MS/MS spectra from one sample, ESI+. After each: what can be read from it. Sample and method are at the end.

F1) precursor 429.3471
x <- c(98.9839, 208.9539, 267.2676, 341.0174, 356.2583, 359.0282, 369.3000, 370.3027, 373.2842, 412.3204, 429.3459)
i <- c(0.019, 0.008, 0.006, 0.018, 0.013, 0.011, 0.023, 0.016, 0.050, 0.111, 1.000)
label <- c(NA, NA, "C18H35O+", NA, "C23H34NO2+ loss of C4H11N", NA, NA, NA, "C23H37N2O2+ loss of C4H8", "C27H42NO2+ loss of NH3", "C27H45N2O2+ precursor")
Interpretation: Tentative composition C27H45N2O2+. Eluted at 1474 s.

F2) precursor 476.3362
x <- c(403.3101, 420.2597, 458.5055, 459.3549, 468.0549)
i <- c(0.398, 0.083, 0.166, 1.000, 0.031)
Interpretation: Tentative composition C28H46NO5+. A better scan would help confirm this. Much of the strong signal is not assigned to this ion. Eluted at 1321 s.

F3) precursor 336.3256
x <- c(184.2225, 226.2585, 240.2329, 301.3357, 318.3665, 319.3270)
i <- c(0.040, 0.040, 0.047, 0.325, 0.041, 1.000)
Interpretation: Composition C22H42NO+; not identified further. A better scan would help confirm this. Much of the strong signal is not assigned to this ion. Eluted at 1442 s.

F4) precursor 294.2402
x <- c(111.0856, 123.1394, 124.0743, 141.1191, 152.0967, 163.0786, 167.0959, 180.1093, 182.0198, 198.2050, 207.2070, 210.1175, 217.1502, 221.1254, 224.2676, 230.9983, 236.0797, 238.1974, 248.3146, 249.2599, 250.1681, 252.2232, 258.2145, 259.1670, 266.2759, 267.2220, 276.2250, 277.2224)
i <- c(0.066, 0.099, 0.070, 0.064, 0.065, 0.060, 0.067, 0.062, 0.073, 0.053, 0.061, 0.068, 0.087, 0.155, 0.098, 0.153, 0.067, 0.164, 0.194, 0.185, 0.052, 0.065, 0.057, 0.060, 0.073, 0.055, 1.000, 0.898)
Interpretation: Tentative composition C16H33NNaO2+. This ion alone may not settle the call. Much of the strong signal is not assigned to this ion. Eluted at 1081 s.

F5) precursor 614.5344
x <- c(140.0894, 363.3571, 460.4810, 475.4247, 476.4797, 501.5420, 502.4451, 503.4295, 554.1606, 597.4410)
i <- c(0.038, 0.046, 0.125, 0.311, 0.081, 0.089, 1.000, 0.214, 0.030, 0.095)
label <- c(NA, NA, NA, NA, NA, NA, "C29H60NO5+", "C29H59O6+", NA, NA)
Interpretation: Tentative composition C36H72NO6+. Eluted at 1292 s.

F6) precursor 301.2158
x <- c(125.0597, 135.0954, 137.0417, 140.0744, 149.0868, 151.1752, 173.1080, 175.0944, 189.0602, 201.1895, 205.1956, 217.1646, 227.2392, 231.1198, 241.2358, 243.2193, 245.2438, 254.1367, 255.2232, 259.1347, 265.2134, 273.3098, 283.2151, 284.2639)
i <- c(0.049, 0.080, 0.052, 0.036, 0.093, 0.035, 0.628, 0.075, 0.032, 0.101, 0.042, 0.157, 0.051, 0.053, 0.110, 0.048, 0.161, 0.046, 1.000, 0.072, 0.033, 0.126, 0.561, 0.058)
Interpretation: Composition C20H29O2+; not identified further. A better scan would help confirm this. Much of the strong signal is not assigned to this ion. Eluted at 983 s.

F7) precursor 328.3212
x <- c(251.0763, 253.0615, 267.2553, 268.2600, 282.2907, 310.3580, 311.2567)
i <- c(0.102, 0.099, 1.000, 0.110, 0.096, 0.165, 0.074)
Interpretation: A weak lead: NAE 18:0, C20H41NO2, [M+H]+. A better scan would help confirm this. Eluted at 1411 s.

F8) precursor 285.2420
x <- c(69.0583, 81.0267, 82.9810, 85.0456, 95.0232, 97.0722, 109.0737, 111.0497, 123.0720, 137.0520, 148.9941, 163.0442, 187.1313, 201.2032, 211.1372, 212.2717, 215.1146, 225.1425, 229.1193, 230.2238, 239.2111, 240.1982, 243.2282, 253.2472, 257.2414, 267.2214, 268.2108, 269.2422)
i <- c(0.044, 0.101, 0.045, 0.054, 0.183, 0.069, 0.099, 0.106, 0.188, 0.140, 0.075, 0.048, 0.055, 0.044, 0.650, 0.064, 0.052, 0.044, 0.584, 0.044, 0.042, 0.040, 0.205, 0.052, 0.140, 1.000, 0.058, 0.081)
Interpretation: Composition C17H33O3+; not identified further. A better scan would help confirm this. Much of the strong signal is not assigned to this ion. Eluted at 1208 s.

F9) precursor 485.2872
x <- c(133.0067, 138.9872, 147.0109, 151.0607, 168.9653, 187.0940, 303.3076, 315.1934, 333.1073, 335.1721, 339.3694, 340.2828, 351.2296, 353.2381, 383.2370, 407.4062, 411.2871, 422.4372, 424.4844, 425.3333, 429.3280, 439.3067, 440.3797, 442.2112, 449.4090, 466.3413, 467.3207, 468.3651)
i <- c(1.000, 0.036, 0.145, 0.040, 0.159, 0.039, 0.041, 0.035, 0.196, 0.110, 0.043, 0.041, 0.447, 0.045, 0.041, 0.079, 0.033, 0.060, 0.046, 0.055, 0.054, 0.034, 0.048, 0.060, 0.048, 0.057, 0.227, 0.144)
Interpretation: Composition C29H41O6+; not identified further. A better scan would help confirm this. Much of the strong signal is not assigned to this ion. Eluted at 1205 s.

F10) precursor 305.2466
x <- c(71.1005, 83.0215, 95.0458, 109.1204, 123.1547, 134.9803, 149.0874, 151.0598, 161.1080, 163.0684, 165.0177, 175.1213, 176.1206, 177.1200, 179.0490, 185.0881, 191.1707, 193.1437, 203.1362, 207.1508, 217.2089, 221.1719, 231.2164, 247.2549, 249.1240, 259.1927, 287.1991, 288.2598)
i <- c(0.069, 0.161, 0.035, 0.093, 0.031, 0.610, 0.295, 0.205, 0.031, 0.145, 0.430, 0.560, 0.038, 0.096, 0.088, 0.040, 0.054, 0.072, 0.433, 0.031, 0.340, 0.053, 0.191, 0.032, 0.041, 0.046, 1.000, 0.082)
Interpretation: Composition C20H33O2+; not identified further. A better scan would help confirm this. Much of the strong signal is not assigned to this ion. Eluted at 1502 s.

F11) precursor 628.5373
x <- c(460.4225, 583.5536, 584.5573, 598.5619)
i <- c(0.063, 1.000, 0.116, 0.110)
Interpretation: Reads as inorganic or metal-containing ion. Eluted at 1248 s.

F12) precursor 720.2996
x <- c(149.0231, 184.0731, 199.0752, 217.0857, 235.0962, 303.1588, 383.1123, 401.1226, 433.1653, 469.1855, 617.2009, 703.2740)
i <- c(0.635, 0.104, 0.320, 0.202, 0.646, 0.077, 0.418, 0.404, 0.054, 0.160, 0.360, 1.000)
label <- c("C8H5O3+", "C9H12O4+•", "C13H11O2+", "C13H13O3+", "C13H15O4+", "C18H23O4+", "C21H19O7+", "C21H21O8+", "C26H25O6+", "C26H29O8+", "C34H33O11+", "C39H43O12+ loss of NH3")
Interpretation: Tentative composition C39H46NO12+. Eluted at 1167 s.

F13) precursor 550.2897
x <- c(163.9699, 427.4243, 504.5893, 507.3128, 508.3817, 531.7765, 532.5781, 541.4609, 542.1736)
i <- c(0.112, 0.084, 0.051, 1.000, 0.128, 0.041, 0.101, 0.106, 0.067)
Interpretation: Composition C27H46NNaO7P+; not identified further. A better scan would help confirm this. Eluted at 1036 s.

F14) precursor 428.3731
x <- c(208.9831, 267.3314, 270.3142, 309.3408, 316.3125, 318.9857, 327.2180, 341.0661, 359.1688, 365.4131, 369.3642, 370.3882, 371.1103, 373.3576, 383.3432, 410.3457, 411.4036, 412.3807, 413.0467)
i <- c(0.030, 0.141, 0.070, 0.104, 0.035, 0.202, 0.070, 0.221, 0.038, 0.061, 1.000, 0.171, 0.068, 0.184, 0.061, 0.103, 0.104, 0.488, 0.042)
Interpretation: Tentative composition C25H50NO4+. Eluted at 1476 s.

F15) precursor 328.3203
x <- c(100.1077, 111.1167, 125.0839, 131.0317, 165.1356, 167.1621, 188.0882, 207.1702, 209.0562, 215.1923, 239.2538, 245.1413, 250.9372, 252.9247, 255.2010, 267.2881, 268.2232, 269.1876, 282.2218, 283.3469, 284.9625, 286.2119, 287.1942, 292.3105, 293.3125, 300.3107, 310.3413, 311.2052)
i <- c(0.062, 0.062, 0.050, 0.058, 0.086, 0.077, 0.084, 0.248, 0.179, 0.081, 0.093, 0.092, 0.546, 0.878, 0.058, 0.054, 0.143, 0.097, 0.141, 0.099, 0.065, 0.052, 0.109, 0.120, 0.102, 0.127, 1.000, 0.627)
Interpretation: Tentative composition C20H42NO2+. Much of the strong signal is not assigned to this ion. Eluted at 1119 s.

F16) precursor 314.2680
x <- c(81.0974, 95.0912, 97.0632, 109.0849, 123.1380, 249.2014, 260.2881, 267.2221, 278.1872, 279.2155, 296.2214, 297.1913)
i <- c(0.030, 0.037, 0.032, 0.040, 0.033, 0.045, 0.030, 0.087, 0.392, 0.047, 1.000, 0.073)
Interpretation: Tentative composition C18H36NO3+. Much of the strong signal is not assigned to this ion. Eluted at 1349 s.

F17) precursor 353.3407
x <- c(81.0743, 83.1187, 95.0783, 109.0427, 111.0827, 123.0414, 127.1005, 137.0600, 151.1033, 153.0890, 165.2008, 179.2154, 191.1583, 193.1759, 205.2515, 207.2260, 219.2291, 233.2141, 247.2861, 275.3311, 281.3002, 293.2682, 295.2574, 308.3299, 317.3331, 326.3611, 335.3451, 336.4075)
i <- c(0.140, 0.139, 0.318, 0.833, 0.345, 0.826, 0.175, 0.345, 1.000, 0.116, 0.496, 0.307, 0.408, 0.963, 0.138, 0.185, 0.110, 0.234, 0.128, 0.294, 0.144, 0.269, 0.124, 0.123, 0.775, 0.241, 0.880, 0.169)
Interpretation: Composition C23H45O2+; not identified further. A better scan would help confirm this. Eluted at 1469 s.

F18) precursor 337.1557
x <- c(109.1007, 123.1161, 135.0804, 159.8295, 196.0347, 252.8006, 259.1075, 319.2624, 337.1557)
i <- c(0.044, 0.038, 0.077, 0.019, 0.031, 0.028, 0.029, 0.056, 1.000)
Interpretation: Low-mass fragments fit 135.0804 C9H11O+, 123.1161 C9H15+, 109.1007 C8H13+. Formula: undetermined. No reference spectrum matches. Eluted at 1020 s.

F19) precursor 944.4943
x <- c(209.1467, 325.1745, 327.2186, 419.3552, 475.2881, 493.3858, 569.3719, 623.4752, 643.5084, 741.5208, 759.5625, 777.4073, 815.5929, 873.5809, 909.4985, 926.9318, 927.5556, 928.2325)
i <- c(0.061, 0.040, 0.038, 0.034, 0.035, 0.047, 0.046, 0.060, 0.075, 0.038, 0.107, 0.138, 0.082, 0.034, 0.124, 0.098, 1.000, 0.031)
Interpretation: Tentative composition C57H70NO11+. A better scan would help confirm this. Much of the strong signal is not assigned to this ion. Eluted at 1053 s.

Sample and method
Organism or sample type: Homo sapiens
Acquired on: LTQ Orbitrap Velos
Preparation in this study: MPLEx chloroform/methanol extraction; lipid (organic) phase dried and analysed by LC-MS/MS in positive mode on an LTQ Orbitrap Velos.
Sample: material: Calu-3 2B4 cells; time: 0 hours; treatment: icMERS-CoV infection; method: lipidomics, positive mode
Title: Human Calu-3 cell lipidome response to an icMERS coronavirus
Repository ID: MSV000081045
